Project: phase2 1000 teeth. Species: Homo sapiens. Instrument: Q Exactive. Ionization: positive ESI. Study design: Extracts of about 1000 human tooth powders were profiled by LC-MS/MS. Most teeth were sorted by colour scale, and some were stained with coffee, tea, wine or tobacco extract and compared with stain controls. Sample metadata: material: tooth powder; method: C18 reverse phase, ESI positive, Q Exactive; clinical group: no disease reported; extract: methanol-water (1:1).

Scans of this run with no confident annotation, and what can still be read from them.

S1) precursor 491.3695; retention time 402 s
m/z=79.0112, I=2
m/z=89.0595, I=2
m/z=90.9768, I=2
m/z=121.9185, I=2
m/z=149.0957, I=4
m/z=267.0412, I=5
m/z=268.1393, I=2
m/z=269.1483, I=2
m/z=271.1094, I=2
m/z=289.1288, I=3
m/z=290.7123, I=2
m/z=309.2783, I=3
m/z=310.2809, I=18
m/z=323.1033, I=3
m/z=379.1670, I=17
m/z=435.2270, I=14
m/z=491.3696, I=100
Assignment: Tentative composition C28H52NaO5+. This scan alone may not settle the call.

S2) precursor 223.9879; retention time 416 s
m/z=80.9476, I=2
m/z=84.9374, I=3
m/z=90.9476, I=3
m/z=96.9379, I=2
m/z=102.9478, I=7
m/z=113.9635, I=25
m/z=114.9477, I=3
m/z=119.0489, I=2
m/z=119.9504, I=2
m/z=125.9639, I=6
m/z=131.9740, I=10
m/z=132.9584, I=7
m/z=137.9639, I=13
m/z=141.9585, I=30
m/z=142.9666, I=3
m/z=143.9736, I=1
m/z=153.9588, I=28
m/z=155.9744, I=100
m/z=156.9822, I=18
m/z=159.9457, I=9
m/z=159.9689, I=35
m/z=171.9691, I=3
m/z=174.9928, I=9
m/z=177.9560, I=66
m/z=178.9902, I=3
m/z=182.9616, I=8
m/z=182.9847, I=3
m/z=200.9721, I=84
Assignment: Reads as inorganic or metal-containing ion. (p = 0.80)

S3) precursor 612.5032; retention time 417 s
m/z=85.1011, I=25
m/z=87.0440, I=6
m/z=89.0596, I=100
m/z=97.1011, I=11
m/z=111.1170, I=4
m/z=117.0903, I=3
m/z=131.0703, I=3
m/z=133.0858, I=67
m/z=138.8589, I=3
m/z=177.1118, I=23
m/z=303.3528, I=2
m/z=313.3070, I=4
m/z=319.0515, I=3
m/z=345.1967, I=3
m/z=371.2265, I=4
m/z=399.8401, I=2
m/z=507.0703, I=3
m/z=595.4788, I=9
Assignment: Tentatively CCCCCCCCCCCCCCCCOCCOCCOCCOCCOCCOCCOCCOCCO or a related isomer (C32H66O9, [M+NH4]+). Class: Organooxygen compounds. (p = 0.54).
Possible structures for C32H66O9 [M+NH4]+ (probability): 54% CCCCCCCCCCCCCCCCOCCOCCOCCOCCOCCOCCOCCOCCO; 46% none of these
Assigned peaks: 85.1011 C6H13+; 87.0440 C4H7O2+; 97.1011 C7H13+; 595.4788 C32H67O9+ loss of NH3

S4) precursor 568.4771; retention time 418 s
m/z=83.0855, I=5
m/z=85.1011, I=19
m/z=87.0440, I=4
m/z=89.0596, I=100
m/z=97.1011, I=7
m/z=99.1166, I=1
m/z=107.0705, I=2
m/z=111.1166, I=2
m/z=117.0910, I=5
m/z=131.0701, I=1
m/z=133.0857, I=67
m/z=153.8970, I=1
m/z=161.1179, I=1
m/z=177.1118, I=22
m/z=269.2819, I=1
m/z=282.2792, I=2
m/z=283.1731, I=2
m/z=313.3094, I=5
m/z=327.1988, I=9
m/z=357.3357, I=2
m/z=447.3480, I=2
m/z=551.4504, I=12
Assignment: Tentatively CCCCCCCCCCCCCCCCOCCOCCOCCOCCOCCOCCOCCO or a related isomer (C30H62O8, [M+NH4]+). Class: Organooxygen compounds. (p = 0.70).
Possible structures for C30H62O8 [M+NH4]+ (probability): 70% CCCCCCCCCCCCCCCCOCCOCCOCCOCCOCCOCCOCCO; 30% none of these
Assigned peaks: 83.0855 C6H11+; 85.1011 C6H13+; 97.1011 C7H13+; 117.0910 C6H13O2+; 551.4504 C30H63O8+ loss of NH3

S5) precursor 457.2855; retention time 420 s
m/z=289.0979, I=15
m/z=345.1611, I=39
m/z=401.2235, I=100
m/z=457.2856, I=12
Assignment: C28H42O3P+; most likely C28H41O3P as [M+H]+. No structure assigned. (p = 0.71).
Possible structures for C28H41O3P [M+H]+ (probability): 27% CC(C)(C)c1cc(C(C)(C)C)c2op(O)oc3c(C(C)(C)C)cc(C(C)(C)C)cc3c2c1; 73% none of these
Assigned peaks: 289.0979 C16H18O3P+ loss of C12H24; 345.1611 C20H26O3P+ loss of C8H16; 401.2235 C24H34O3P+ loss of C4H8; 457.2856 C28H42O3P+ (precursor)

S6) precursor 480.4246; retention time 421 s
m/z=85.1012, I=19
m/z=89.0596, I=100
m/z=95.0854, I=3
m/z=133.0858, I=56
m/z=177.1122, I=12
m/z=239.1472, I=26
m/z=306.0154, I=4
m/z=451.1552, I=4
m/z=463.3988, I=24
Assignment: Tentatively 2-[2-[2-[2-(2-hexadecoxyethoxy)ethoxy]ethoxy]ethoxy]ethanol, CCCCCCCCCCCCCCCCOCCOCCOCCOCCOCCO or a related isomer (C26H54O6, [M+NH4]+). Class: Organooxygen compounds. (p = 0.69).
Possible structures for C26H54O6 [M+NH4]+ (probability): 69% 2-[2-[2-[2-(2-hexadecoxyethoxy)ethoxy]ethoxy]ethoxy]ethanol, CCCCCCCCCCCCCCCCOCCOCCOCCOCCOCCO; 31% none of these
Assigned peaks: 85.1012 C6H13+; 463.3988 C26H55O6+ loss of NH3

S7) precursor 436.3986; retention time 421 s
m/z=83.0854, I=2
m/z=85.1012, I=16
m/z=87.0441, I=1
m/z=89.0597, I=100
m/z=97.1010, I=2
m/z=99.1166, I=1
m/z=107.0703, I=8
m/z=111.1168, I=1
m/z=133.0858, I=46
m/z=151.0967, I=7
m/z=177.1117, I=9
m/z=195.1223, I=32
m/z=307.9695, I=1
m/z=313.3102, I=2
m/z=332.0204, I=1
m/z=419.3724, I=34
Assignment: [M+NH4]+ of C24H50O5; probably 2-[2-[2-(2-hexadecoxyethoxy)ethoxy]ethoxy]ethanol, CCCCCCCCCCCCCCCCOCCOCCOCCOCCO or a near isomer. Class: Organooxygen compounds. (p = 0.73).
Possible structures for C24H50O5 [M+NH4]+ (probability): 73% 2-[2-[2-(2-hexadecoxyethoxy)ethoxy]ethoxy]ethanol, CCCCCCCCCCCCCCCCOCCOCCOCCOCCO; 27% none of these
Assigned peaks: 85.1012 C6H13+; 107.0703 C4H11O3+; 151.0967 C6H15O4+; 195.1223 C8H19O5+; 419.3724 C24H51O5+ loss of NH3

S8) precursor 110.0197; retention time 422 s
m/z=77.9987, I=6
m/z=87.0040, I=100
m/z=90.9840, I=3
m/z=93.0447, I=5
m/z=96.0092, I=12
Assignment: Reads as magnesium adduct ion (MgC2H4N3O+). This scan alone may not settle the call. (p = 0.90)

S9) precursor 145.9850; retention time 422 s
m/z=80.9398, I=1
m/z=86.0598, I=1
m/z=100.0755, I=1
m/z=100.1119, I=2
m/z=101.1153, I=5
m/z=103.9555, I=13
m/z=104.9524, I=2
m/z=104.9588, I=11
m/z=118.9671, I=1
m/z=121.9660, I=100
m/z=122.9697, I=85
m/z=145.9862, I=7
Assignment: Reads as inorganic or metal-containing ion. (p = 0.80)

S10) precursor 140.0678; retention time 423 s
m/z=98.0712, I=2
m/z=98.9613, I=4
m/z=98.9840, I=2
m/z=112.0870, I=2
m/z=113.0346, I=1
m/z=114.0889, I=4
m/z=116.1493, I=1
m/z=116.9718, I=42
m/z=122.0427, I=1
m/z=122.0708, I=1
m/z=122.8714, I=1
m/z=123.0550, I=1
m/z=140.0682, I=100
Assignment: Reads as inorganic or metal-containing ion. This scan alone may not settle the call. (p = 0.78)

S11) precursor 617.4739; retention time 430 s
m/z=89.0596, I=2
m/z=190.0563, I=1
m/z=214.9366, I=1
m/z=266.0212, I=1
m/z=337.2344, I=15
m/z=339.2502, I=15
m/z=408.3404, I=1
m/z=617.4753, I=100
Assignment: Tentative composition C36H66NaO6+. (p = 0.68).
Assigned peaks: 337.2344 C18H34NaO4+; 339.2502 C18H36NaO4+; 617.4753 C36H66NaO6+ (precursor)

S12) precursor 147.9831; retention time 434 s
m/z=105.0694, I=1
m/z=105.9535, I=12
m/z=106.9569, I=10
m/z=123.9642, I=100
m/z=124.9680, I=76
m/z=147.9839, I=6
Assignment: Reads as inorganic or metal-containing ion. (p = 0.80)

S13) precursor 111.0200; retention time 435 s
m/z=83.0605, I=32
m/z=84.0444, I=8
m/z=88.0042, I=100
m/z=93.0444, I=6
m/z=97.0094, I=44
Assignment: Tentative composition C2H8O3P+. This scan alone may not settle the call.

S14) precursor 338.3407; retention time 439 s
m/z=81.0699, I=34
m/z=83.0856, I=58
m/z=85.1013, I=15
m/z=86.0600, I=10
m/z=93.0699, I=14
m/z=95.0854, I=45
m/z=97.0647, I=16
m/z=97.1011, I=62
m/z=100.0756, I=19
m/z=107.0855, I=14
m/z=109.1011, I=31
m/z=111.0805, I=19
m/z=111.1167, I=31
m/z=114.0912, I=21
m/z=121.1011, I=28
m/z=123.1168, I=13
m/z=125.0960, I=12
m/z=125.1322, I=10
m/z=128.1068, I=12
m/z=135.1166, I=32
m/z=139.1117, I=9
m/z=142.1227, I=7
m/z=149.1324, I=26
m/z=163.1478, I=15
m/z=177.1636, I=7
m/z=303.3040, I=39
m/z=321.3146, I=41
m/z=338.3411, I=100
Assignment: C22H44NO+; most likely C22H43NO as [M+H]+. No structure assigned. Class: Fatty Acyls. (p = 0.98).
Assigned peaks: 81.0699 C6H9+; 83.0856 C6H11+; 85.1013 C6H13+; 86.0600 C4H8NO+; 93.0699 C7H9+; 95.0854 C7H11+; 97.0647 C6H9O+; 97.1011 C7H13+; 100.0756 C5H10NO+; 107.0855 C8H11+; 109.1011 C8H13+; 111.0805 C7H11O+; 111.1167 C8H15+; 114.0912 C6H12NO+; 121.1011 C9H13+; 123.1168 C9H15+; 125.0960 C8H13O+; 125.1322 C9H17+; 128.1068 C7H14NO+; 135.1166 C10H15+; 139.1117 C9H15O+ loss of C13H29N; 142.1227 C8H16NO+ loss of C14H28; 149.1324 C11H17+ loss of C11H27NO; 163.1478 C12H19+ loss of C10H25NO; 177.1636 C13H21+ loss of C9H23NO; 303.3040 C22H39+ loss of H2O + NH3; 321.3146 C22H41O+ loss of NH3; 338.3411 C22H44NO+ (precursor)

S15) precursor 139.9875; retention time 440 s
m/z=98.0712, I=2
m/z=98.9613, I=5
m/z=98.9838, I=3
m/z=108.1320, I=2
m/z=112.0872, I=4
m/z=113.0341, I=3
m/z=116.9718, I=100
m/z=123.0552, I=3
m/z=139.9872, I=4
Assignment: Reads as inorganic or metal-containing ion. This scan alone may not settle the call. (p = 0.78)
